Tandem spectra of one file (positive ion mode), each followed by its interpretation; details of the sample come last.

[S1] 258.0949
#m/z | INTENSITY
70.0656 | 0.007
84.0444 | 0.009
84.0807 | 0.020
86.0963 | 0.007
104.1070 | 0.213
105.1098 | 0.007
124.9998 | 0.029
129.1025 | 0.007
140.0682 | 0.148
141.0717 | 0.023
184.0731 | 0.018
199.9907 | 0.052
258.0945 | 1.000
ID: Best ion formula, uncertain: C9H17NNaO6+. Another ion of the same compound would help confirm this. It comes off at 0.3 min.
Fragment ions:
  84.0444 = C4H6NO+
  84.0807 = C5H10N+
  104.1070 = C5H14NO+
  140.0682 = C5H11NNaO2+
  258.0945 = precursor

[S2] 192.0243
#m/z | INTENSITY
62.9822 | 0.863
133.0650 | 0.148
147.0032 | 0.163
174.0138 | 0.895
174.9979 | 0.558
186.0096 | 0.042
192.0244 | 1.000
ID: Mass differences fit NH3 to 174.9979, H2O to 174.0138, CH3NO to 147.0032, C5H7NO3 to 62.9822. It comes off at 0.3 min.

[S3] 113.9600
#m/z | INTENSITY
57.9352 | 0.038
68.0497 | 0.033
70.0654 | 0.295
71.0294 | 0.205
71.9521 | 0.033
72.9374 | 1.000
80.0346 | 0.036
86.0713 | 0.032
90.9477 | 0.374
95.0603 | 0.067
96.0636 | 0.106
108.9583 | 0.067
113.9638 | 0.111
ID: Reads as inorganic or metal-containing ion. It comes off at 0.2 min.

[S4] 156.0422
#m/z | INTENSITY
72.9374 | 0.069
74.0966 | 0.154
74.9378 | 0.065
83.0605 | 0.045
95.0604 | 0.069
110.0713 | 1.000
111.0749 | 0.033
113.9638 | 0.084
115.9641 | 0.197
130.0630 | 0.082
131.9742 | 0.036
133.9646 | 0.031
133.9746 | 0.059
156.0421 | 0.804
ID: Reads as inorganic or metal-containing ion. A better scan would help confirm this. It comes off at 0.2 min.

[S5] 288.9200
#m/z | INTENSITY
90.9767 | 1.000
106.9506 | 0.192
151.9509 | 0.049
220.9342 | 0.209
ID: Reads as inorganic or metal-containing ion. It comes off at 0.2 min.

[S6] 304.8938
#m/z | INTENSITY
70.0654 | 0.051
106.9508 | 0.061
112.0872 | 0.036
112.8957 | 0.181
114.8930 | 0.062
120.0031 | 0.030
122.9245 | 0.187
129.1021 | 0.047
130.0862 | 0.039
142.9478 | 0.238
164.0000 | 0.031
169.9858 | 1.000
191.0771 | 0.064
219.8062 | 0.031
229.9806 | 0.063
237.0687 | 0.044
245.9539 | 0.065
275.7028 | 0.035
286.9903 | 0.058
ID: Reads as inorganic or metal-containing ion. It comes off at 0.3 min.

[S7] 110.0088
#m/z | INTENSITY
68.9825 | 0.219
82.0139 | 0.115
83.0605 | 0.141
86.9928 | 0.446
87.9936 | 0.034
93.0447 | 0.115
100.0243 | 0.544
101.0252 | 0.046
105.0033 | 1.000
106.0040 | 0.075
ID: Reads as magnesium adduct ion (MgC3H4NO2+). It comes off at 0.2 min.

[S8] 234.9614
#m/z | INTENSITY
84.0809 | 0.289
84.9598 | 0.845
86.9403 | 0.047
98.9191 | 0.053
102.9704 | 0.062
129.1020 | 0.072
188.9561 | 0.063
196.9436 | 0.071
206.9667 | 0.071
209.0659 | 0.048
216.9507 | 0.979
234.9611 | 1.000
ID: Reads as inorganic or metal-containing ion. It comes off at 0.2 min.

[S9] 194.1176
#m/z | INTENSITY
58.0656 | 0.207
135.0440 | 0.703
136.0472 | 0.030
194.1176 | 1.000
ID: [M]+ of C11H16NO2; best candidate, uncertain: (4-carboxyphenyl)methyl-trimethylazanium, C[N+](C)(C)Cc1ccc(C(=O)O)cc1. It comes off at 0.1 min.
Candidates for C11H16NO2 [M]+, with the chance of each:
  (4-carboxyphenyl)methyl-trimethylazanium, C[N+](C)(C)Cc1ccc(C(=O)O)cc1 (0.58)
  (3-carboxyphenyl)methyl-trimethylazanium, C[N+](C)(C)Cc1cccc(C(=O)O)c1 (0.06)
  something else (0.36)
Fragment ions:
  58.0656 = C3H8N+
  135.0440 = C8H7O2+ (loss of C3H9N)
  194.1176 = precursor

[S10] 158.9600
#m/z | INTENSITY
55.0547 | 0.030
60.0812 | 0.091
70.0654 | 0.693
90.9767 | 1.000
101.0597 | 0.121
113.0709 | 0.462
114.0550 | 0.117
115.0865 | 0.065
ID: Reads as inorganic or metal-containing ion. A better scan would help confirm this. It comes off at 0.2 min.

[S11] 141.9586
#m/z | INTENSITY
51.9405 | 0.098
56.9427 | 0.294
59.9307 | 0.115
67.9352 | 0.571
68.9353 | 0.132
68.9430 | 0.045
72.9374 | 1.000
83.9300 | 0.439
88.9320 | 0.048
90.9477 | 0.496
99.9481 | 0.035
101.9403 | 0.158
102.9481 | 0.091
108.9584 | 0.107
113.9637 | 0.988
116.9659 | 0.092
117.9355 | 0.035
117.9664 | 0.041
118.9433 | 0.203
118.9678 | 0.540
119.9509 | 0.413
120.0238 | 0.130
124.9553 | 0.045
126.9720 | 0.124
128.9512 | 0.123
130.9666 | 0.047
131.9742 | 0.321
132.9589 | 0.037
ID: Reads as inorganic or metal-containing ion. It comes off at 0.0 min.

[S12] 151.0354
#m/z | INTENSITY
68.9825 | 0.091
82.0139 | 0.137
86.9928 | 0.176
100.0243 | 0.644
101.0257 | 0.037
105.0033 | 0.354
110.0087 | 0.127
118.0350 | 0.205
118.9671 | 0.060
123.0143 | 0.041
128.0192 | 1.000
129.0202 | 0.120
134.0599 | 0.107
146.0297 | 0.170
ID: Reads as magnesium adduct ion (MgC5H7N2O2+). It comes off at 0.2 min.

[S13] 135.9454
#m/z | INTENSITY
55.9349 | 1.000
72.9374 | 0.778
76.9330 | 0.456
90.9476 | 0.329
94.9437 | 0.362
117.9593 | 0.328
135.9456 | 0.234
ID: Reads as inorganic or metal-containing ion. It comes off at 0.1 min.

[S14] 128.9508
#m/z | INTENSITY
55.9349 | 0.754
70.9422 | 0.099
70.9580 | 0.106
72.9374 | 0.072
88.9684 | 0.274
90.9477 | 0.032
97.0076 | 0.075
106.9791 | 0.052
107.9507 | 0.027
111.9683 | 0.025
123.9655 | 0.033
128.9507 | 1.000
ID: Reads as inorganic or metal-containing ion. It comes off at 0.1 min.

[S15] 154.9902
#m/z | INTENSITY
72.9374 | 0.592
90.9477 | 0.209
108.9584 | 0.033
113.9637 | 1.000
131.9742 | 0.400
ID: Reads as inorganic or metal-containing ion. It comes off at 0.0 min.

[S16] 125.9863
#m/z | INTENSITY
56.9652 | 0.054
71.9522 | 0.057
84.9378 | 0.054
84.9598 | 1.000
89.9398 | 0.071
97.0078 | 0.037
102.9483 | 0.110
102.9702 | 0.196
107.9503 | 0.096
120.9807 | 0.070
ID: Reads as inorganic or metal-containing ion. It comes off at 0.1 min.

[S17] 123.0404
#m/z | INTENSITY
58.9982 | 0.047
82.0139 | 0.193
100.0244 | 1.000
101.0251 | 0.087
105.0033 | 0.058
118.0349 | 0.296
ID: Reads as magnesium adduct ion (MgC4H7N2O+). It comes off at 0.2 min.

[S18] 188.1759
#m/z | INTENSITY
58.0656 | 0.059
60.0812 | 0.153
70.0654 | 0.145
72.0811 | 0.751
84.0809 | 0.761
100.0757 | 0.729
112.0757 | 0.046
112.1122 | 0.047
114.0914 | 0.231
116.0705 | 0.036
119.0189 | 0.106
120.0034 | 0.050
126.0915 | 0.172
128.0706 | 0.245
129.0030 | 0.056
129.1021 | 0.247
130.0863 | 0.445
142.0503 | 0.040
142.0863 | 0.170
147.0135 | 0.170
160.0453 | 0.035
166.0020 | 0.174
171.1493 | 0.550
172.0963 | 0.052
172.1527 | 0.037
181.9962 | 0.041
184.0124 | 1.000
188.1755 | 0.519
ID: Likely formula C9H21N3O ([M+H]+, ion C9H22N3O+). Likely class: Carboximidic acids and derivatives. It comes off at 0.3 min.
Candidates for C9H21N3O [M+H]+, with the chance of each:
  N1-Acetylspermidine, CC(=O)NCCCNCCCCN (0.17)
  something else (0.83)
Fragment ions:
  58.0656 = C3H8N+
  60.0812 = C3H10N+
  70.0654 = C4H8N+
  72.0811 = C4H10N+
  84.0809 = C5H10N+
  100.0757 = C5H10NO+ (loss of C4H12N2)
  112.1122 = C7H14N+ (loss of C2H8N2O)
  114.0914 = C6H12NO+ (loss of C3H10N2)
  129.1021 = C6H13N2O+ (loss of C3H9N)
  171.1493 = C9H19N2O+ (loss of NH3)
  188.1755 = precursor

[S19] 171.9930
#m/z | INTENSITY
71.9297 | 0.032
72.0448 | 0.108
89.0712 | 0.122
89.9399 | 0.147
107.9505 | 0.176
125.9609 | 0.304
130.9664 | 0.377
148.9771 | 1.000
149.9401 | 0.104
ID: Reads as inorganic or metal-containing ion. It comes off at 0.1 min.

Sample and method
Source: Rattus
MS platform: Q Exactive
Preparation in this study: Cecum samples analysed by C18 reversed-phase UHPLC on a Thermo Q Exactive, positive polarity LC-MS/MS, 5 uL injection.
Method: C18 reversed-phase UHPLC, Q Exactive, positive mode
Material: cecum
Data set: SEED - Rat Cecum
MassIVE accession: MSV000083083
